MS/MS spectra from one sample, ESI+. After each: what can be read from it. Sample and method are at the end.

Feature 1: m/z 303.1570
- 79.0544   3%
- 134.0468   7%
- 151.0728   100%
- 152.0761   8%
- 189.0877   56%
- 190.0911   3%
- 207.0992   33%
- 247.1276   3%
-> Ion C14H19N6O2+, likely [M+H]+ of C14H18N6O2; structure open. Estimated probability 0.79. It comes off at 3.1 min.
Peak formulas, by exact mass: m/z 207.0992 C8H11N6O+ loss of C6H8O; m/z 189.0877 C8H9N6+ loss of C6H10O2; m/z 134.0468 C5H4N5+ loss of C9H15NO2

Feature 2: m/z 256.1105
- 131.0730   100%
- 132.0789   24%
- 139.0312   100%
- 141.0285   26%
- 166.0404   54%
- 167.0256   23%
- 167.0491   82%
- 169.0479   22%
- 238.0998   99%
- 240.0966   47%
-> Best ion formula, uncertain: C13H19ClNO2+. This spectrum alone may not be enough to confirm it. Estimated probability 0.59. It comes off at 3.7 min.
Peak formulas, by exact mass: m/z 238.0998 C13H17ClNO+ loss of H2O; m/z 167.0491 C9H10ClN+•; m/z 167.0256 C9H8ClO+ loss of C4H11NO; m/z 139.0312 C8H8Cl+ loss of C5H11NO2; m/z 131.0730 C9H9N+•
Structure candidates for C13H18ClNO2 [M+H]+, most likely first: Radafaxine, CC1NC(C)(C)COC1(O)c1cccc(Cl)c1 0.30; hydroxybupropion, CC(NC(C)(C)CO)C(=O)c1cccc(Cl)c1 0.16; 2-(4-chlorophenyl)-3,5,5-trimethylmorpholin-2-ol, CC1NC(C)(C)COC1(O)c1ccc(Cl)cc1 0.05; not listed 0.49

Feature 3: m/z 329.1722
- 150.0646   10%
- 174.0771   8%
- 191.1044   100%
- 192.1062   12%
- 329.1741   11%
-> Ion C16H21N6O2+, likely [M+H]+ of C16H20N6O2; structure open. Estimated probability 0.79. It comes off at 4.0 min.
Peak formulas, by exact mass: m/z 329.1741 C16H21N6O2+ (precursor); m/z 191.1044 C8H11N6+ loss of C8H10O2; m/z 174.0771 C8H8N5+ loss of C8H13NO2

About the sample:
Organism: Homo sapiens
MS platform: maXis
This injection: material: blood plasma; clinical group: HIV+, Never MDD; aids status: non-AIDS
Study: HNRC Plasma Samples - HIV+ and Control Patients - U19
